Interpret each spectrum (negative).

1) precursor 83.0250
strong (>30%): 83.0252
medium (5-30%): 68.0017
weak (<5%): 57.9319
C3H3N2O-; most likely C3H4N2O as [M-H]-. No structure assigned. A better scan would help confirm this. Confidence 0.84. Elutes at 364 s. CE 40.
Annotated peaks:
- 68.0017 C2N2O-•
- 83.0252 precursor

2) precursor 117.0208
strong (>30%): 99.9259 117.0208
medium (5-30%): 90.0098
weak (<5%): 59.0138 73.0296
Likely inorganic or metal-containing ion. Confidence 0.80. The spectrum may be mixed. Elutes at 376 s. CE 40.

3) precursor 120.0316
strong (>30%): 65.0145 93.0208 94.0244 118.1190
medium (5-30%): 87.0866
C4H2N5-; most likely C4H3N5 as [M-H]-. No structure assigned. Much of the strong signal is not assigned to this ion. Elutes at 371 s. CE 40.

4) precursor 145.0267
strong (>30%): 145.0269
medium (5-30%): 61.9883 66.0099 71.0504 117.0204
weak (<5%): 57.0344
Best ion formula, uncertain: C5HN6-. May be an in-source fragment. Elutes at 366 s. CE 40.

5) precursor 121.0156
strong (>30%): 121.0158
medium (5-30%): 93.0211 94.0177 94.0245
Best ion formula, uncertain: C4HN4O-. The spectrum may be mixed. Elutes at 364 s. CE 40.

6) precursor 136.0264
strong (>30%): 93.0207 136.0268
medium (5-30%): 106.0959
C4H2N5O-; most likely C4H3N5O as [M-H]-. No structure assigned. A better scan would help confirm this. Confidence 0.93. The spectrum may be mixed. Elutes at 379 s. CE 40.

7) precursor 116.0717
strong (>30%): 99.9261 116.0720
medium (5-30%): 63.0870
Best ion formula, uncertain: C5H10NO2-. Elutes at 360 s. CE 30.

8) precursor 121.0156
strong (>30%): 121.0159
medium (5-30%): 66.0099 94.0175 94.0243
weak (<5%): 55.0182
Best ion formula, uncertain: C4HN4O-. A better scan would help confirm this. The spectrum may be mixed. Elutes at 375 s. CE 40.

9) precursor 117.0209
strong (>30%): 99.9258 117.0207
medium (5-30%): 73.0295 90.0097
Likely inorganic or metal-containing ion. Confidence 0.80. The spectrum may be mixed. Elutes at 359 s. CE 40.

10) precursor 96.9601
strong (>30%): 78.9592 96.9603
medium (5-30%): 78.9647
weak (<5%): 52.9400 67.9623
Likely inorganic or metal-containing ion. Confidence 0.65. Elutes at 375 s. CE 40.

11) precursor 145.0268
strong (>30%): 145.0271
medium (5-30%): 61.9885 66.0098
Best ion formula, uncertain: C5HN6-. A better scan would help confirm this. Elutes at 377 s. CE 40.

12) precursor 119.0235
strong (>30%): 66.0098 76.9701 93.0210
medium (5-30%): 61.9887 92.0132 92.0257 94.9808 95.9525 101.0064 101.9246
Unassigned. The spectrum may be mixed. Elutes at 372 s. CE 40.

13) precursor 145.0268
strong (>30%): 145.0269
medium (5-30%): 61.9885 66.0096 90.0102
Best ion formula, uncertain: C5HN6-. A better scan would help confirm this. Elutes at 371 s. CE 40.

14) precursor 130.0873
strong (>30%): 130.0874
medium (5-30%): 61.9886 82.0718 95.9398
Best ion formula, uncertain: C6H12NO2-. Elutes at 374 s. CE 20.

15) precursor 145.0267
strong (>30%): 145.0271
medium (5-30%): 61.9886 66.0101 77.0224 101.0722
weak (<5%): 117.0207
Best ion formula, uncertain: C5HN6-. A better scan would help confirm this. Elutes at 361 s. CE 40.

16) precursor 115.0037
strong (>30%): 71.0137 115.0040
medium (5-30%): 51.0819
Likely Malic acid, O=C(O)CC(O)C(=O)O (C4H6O5, [M-H-H2O]-). This ion alone may not settle the call. Confidence 0.73. Elutes at 361 s. CE 10.
Annotated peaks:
- 71.0137 C3H3O2- loss of CO2
- 115.0040 precursor

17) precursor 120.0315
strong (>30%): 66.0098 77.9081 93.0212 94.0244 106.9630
C4H2N5-; most likely C4H3N5 as [M-H]-. No structure assigned. Much of the strong signal is not assigned to this ion. Elutes at 378 s. CE 40.

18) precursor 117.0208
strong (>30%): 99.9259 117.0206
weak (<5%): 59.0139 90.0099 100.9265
Likely inorganic or metal-containing ion. Confidence 0.65. The spectrum may be mixed. Elutes at 365 s. CE 40.

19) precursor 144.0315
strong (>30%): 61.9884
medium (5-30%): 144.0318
Best ion formula, uncertain: C6H2N5-. Much of the strong signal is not assigned to this ion. The spectrum may be mixed. Elutes at 378 s. CE 40.

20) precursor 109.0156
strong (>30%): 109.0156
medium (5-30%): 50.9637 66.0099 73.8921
Best ion formula, uncertain: C3HN4O-. Elutes at 379 s. CE 40.

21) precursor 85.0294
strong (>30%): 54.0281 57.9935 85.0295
Best ion formula, uncertain: C4H5O2-. May be an in-source fragment. The spectrum may be mixed. Elutes at 375 s. CE 10.

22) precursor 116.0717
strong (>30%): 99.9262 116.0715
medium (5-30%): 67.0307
Best ion formula, uncertain: C5H10NO2-. The spectrum may be mixed. Elutes at 376 s. CE 30.

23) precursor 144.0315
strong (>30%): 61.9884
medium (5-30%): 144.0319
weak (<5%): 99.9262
Best ion formula, uncertain: C6H2N5-. Much of the strong signal is not assigned to this ion. The spectrum may be mixed. Elutes at 367 s. CE 40.

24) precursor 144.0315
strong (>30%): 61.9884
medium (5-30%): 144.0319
Best ion formula, uncertain: C6H2N5-. Much of the strong signal is not assigned to this ion. The spectrum may be mixed. Elutes at 373 s. CE 40.

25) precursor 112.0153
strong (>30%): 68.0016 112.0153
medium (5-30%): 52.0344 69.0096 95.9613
C3H2N3O2-; most likely C3H3N3O2 as [M-H]-. No structure assigned. Confidence 0.89. The spectrum may be mixed. Elutes at 375 s. CE 40.
Possible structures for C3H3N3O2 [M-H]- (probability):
- Nitroimidazole, O=[N+]([O-])c1ncc[nH]1, p=26%
- 2H-1,2,4-triazine-3,5-dione, O=c1cn[nH]c(=O)[nH]1, p=4%
- 3-imino-2-nitrosoprop-2-enamide, N=C=C(N=O)C(N)=O, p=3%
- other, p=67%
Annotated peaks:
- 68.0016 C2N2O-•
- 69.0096 C2HN2O- loss of HNCO
- 112.0153 precursor

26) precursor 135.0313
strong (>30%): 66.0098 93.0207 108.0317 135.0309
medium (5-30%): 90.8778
Composition C5H3N4O-; not identified further. The spectrum may be mixed. Elutes at 360 s. CE 10.

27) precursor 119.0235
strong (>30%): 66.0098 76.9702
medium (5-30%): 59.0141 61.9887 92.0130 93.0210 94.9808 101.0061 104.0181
Low-mass fragments fit 59.0141 C2H3O2-. The spectrum may be mixed. Elutes at 359 s. CE 40.

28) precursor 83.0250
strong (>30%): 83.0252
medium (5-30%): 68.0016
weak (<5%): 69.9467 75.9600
C3H3N2O-; most likely C3H4N2O as [M-H]-. No structure assigned. Confidence 0.90. Elutes at 380 s. CE 40.
Annotated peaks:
- 68.0016 C2N2O-•
- 83.0252 precursor

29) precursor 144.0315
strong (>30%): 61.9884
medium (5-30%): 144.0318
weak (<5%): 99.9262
Best ion formula, uncertain: C6H2N5-. Much of the strong signal is not assigned to this ion. The spectrum may be mixed. Elutes at 361 s. CE 40.

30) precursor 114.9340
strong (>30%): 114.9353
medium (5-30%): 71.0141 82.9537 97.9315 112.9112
Likely inorganic or metal-containing ion. Confidence 0.65. The spectrum may be mixed. Elutes at 368 s. CE 40.

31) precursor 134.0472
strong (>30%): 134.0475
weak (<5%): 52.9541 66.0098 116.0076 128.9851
Composition C5H4N5-; not identified further. Elutes at 362 s. CE 10.

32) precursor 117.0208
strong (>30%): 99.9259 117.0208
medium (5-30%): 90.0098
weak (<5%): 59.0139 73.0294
Likely inorganic or metal-containing ion. Confidence 0.80. The spectrum may be mixed. Elutes at 371 s. CE 40.

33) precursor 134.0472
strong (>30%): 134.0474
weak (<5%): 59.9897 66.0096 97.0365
Best ion formula, uncertain: C5H4N5-. Elutes at 373 s. CE 10.

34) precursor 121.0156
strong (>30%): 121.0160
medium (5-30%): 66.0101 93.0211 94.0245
Best ion formula, uncertain: C4HN4O-. Confidence 0.77. The spectrum may be mixed. Elutes at 369 s. CE 40.

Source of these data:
MS platform: Thermo Orbitrap Exploris 120
Preparation in this study: 25 mg colon homogenized in 80% methanol, extracted at -20°C, dried, reconstituted; HILIC (Atlantis BEH Z-HILIC) LC-MS on Orbitrap Exploris 120, negative ESI, m/z 70-1050; pooled QC.
This injection: run type: pooled QC; method: QC scan range m/z 70-160; chromatography: HILIC; Atlantis Premier BEH Z-HILIC Column (2.1 × 100 mm, 1.7 μm); material: Colon
Study: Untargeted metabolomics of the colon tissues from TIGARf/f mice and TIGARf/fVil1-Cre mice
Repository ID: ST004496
